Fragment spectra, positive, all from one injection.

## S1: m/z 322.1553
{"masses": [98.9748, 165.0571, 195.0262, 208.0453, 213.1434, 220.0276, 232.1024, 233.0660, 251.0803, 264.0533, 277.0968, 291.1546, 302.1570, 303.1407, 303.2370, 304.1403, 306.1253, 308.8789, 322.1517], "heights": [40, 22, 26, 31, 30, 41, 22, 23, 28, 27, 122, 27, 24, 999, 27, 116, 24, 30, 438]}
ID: Tentative composition C19H20N3O2+. This scan alone may not settle the call. RT = 2.3 min

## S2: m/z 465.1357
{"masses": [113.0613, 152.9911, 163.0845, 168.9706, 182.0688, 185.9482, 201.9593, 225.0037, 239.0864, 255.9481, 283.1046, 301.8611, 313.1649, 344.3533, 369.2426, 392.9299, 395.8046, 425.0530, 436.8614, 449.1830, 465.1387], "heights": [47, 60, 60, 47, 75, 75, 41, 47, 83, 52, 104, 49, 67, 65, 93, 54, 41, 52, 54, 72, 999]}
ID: Tentative composition C20H26NaO11+. This scan alone may not settle the call. RT = 2.4 min

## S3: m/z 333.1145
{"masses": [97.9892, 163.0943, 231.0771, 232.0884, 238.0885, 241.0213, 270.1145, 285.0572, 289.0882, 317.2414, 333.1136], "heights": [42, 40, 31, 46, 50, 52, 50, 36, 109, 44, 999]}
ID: Tentative composition C12H22NaO9+. This scan alone may not settle the call. RT = 2.4 min

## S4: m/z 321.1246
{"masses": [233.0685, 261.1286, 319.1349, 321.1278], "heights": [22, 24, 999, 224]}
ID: Tentative composition C19H17N2O3+. May be an in-source fragment. Much of the strong signal is not assigned to this ion. RT = 2.4 min

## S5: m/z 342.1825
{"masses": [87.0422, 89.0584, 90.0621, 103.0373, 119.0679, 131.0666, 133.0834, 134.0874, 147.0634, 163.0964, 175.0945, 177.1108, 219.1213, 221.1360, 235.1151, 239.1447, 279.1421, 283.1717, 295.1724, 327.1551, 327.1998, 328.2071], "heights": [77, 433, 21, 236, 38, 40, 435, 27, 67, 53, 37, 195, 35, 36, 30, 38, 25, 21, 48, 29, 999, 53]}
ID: Reads as magnesium adduct ion (MgC18H28N3S+). (p = 0.64). RT = 2.6 min

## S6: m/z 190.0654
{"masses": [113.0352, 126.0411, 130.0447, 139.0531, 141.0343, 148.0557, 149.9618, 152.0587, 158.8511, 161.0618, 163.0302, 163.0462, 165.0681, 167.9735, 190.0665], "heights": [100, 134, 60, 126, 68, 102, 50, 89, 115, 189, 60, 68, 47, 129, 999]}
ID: Neutral losses: C2H2O to 148.0557, C2H4O2 to 130.0447. RT = 2.6 min

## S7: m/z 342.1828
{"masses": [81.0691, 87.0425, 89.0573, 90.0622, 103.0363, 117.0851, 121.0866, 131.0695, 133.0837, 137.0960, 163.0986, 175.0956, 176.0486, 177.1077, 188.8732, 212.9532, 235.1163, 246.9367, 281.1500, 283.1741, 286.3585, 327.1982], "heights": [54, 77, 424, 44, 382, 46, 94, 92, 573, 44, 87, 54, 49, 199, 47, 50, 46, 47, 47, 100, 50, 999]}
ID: Reads as magnesium adduct ion (MgC18H28N3S+). (p = 0.64). RT = 2.6 min

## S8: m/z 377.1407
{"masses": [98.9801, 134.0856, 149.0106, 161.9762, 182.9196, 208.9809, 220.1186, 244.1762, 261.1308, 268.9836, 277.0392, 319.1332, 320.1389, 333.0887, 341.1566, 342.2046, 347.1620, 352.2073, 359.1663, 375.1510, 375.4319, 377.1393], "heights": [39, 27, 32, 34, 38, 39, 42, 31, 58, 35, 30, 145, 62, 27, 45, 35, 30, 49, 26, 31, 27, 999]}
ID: Tentative composition C14H26NaO10+. This scan alone may not settle the call. RT = 2.6 min

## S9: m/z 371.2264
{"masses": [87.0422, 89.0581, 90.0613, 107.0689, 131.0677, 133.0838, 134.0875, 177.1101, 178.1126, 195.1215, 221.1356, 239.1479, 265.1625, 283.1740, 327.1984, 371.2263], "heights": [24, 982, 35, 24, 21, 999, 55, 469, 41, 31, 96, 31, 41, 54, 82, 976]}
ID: The ion is C16H35O9+. This scan alone may not settle the call. Much of the strong signal is not assigned to this ion. RT = 2.7 min

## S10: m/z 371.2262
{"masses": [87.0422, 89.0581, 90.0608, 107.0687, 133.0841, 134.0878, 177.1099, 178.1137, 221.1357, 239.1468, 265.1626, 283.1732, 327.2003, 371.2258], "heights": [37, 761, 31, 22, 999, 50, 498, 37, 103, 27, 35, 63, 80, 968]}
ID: The ion is C16H35O9+. This scan alone may not settle the call. Much of the strong signal is not assigned to this ion. RT = 2.7 min

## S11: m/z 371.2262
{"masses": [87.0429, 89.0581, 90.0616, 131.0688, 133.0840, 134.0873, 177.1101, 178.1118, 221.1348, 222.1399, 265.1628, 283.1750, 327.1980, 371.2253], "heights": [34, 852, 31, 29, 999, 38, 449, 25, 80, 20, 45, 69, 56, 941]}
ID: The ion is C16H35O9+. This scan alone may not settle the call. Much of the strong signal is not assigned to this ion. RT = 2.7 min

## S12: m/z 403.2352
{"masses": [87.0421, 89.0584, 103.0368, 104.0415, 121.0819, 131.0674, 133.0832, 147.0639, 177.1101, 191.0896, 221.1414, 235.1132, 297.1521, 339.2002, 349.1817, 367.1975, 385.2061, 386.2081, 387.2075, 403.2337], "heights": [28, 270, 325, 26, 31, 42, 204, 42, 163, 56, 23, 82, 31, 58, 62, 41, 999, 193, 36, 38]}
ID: Reads as magnesium adduct ion (MgC14H36N4O6Na+). (p = 0.73). RT = 2.7 min

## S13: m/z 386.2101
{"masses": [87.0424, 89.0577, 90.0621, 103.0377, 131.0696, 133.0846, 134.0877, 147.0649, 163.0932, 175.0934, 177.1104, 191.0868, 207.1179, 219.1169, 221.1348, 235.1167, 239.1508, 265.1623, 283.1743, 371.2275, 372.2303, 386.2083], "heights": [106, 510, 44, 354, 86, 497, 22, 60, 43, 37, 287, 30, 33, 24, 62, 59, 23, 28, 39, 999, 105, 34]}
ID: Reads as magnesium adduct ion (MgC13H34N2O9+). This scan alone may not settle the call. (p = 0.73). RT = 2.7 min

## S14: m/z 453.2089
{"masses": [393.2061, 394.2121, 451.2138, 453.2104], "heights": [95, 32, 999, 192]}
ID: Tentative composition C18H38KO10+. This ion alone may not settle the call. Much of the strong signal is not assigned to this ion. RT = 2.8 min

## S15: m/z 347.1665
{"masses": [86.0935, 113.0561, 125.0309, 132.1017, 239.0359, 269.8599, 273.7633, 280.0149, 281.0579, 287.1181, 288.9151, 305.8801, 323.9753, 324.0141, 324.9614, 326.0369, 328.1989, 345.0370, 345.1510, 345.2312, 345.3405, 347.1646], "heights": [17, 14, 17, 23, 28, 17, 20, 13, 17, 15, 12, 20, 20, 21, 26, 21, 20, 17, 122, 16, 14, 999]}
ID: Tentative composition C14H28NaO8+. This ion alone may not settle the call. RT = 2.9 min

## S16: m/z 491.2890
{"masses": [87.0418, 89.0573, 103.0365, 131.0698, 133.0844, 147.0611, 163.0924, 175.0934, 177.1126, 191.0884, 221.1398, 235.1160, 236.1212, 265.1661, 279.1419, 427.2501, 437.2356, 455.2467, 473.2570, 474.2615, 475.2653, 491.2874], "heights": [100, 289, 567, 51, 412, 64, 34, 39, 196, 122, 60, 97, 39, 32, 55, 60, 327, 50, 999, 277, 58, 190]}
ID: Tentative composition C28H44O5P+. The call may need more than this one scan. Much of the strong signal is not assigned to this ion. RT = 2.9 min

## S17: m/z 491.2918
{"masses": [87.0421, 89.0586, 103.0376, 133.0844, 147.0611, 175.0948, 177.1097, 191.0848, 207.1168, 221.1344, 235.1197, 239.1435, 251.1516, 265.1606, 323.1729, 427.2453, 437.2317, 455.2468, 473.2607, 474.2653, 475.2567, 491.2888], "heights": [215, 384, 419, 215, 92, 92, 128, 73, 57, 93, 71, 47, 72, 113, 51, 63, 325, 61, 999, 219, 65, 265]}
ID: Tentative composition C28H44O5P+. The call may need more than this one scan. RT = 2.9 min

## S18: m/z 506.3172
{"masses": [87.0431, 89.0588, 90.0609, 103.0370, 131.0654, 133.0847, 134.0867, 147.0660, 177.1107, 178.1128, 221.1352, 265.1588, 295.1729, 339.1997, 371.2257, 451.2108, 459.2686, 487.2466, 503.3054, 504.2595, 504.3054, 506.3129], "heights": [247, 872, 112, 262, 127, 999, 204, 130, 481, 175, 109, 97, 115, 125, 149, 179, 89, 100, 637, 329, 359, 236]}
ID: The ion is C21H48NO12+. This scan alone may not settle the call. RT = 2.9 min

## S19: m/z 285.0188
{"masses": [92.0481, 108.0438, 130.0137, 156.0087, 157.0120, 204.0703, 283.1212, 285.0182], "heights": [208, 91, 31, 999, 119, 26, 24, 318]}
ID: Tentatively Sulfachloropyridazine, Nc1ccc(S(=O)(=O)Nc2ccc(Cl)nn2)cc1 (C10H9ClN4O2S, [M+H]+). Class: Benzene and substituted derivatives. This scan alone may not settle the call. (p = 0.53). RT = 3.0 min.
Peak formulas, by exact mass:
285.0182 C10H10ClN4O2S+ (precursor)
108.0438 C6H6NO+
Candidates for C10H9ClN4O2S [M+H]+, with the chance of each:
Sulfachloropyridazine, Nc1ccc(S(=O)(=O)Nc2ccc(Cl)nn2)cc1, p=53%
Sulfaclozine, Nc1ccc(S(=O)(=O)Nc2cncc(Cl)n2)cc1, p=32%
sulfachlorpyrazine, Nc1ccc(S(=O)(=O)Nc2cnc(Cl)cn2)cc1, p=3%
none of these, p=12%

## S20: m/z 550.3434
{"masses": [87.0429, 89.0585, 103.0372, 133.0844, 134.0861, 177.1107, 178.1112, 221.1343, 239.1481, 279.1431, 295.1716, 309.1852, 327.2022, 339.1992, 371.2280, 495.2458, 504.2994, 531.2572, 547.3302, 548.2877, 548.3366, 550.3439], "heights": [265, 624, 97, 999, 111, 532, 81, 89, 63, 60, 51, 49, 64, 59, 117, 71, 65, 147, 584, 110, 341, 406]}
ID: The ion is C23H52NO13+. This scan alone may not settle the call. Much of the strong signal is not assigned to this ion. RT = 3.0 min

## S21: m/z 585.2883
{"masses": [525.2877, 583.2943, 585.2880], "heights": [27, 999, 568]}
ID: Tentative composition C24H50KO13+. This ion alone may not settle the call. Much of the strong signal is not assigned to this ion. RT = 3.1 min

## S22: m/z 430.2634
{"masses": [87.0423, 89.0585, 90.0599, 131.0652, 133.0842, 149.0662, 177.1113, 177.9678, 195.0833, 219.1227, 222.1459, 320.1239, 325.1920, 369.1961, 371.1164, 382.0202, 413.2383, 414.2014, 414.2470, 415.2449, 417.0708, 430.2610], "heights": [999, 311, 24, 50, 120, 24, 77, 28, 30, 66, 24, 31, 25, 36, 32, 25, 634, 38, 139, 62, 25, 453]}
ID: Tentative composition C18H40NO10+. This ion alone may not settle the call. RT = 3.1 min

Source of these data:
Organism: Homo sapiens
Instrument: maXis impact HD
Material: stool (fecal swab)
Method: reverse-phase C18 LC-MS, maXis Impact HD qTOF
Extract: 90% ethanol-water
Dataset: American Gut Phase 1 - Metabolomics
Repository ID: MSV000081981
